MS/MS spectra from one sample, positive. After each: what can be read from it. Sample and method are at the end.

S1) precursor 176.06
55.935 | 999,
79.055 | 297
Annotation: Reads as inorganic or metal-containing ion. This scan alone may not settle the call. Confidence 0.78. RT 669 s.

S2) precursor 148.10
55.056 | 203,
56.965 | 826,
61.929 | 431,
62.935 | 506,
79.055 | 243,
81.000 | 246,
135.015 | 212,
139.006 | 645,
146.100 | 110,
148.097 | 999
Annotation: Reads as inorganic or metal-containing ion. This scan alone may not settle the call. Confidence 0.78. RT 679 s.

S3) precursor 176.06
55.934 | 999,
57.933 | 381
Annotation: Reads as inorganic or metal-containing ion. This scan alone may not settle the call. Confidence 0.78. RT 681 s.

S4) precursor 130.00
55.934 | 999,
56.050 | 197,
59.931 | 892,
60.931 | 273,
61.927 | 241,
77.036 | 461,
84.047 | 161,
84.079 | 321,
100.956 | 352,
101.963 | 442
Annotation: Reads as inorganic or metal-containing ion. This scan alone may not settle the call. Confidence 0.78. RT 667 s.

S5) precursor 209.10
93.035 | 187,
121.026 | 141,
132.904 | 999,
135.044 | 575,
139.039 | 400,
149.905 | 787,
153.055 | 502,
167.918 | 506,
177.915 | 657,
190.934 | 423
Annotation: Reads as inorganic or metal-containing ion. This scan alone may not settle the call. Confidence 0.78. RT 673 s.

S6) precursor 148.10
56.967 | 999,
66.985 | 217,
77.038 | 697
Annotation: Reads as inorganic or metal-containing ion. This scan alone may not settle the call. Confidence 0.77. RT 677 s.

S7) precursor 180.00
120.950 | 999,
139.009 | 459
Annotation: Reads as inorganic or metal-containing ion. This scan alone may not settle the call. Confidence 0.78. RT 678 s.

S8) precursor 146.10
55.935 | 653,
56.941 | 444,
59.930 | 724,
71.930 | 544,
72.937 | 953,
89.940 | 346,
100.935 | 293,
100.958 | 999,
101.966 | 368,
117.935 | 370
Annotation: Reads as inorganic or metal-containing ion. Confidence 0.80. RT 672 s.

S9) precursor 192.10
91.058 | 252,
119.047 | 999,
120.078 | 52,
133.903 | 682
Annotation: Reads as inorganic or metal-containing ion. This scan alone may not settle the call. Confidence 0.78. RT 677 s.

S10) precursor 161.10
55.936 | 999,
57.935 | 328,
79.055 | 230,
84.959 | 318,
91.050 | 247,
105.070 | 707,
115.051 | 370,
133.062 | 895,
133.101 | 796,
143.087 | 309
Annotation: Reads as inorganic or metal-containing ion. This scan alone may not settle the call. Confidence 0.78. RT 672 s.

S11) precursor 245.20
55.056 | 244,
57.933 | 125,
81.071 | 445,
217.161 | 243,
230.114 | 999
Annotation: Reads as inorganic or metal-containing ion. This scan alone may not settle the call. Confidence 0.78. RT 670 s.

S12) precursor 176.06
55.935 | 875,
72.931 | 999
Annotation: Reads as inorganic or metal-containing ion. This scan alone may not settle the call. Confidence 0.78. RT 676 s.

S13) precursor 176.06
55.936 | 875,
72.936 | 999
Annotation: Reads as inorganic or metal-containing ion. This scan alone may not settle the call. Confidence 0.78. RT 674 s.

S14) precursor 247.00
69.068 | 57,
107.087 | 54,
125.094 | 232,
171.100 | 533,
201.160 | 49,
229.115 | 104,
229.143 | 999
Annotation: Reads as inorganic or metal-containing ion. This scan alone may not settle the call. Confidence 0.78. RT 668 s.

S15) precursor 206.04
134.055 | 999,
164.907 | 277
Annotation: Reads as inorganic or metal-containing ion. This scan alone may not settle the call. Confidence 0.78. RT 677 s.

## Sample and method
Species: Mus musculus
Acquired on: ABI Sciex 5600 TripleTOF
Treatment: none (chow diet)
Material: serum
Genotype: wild type
Run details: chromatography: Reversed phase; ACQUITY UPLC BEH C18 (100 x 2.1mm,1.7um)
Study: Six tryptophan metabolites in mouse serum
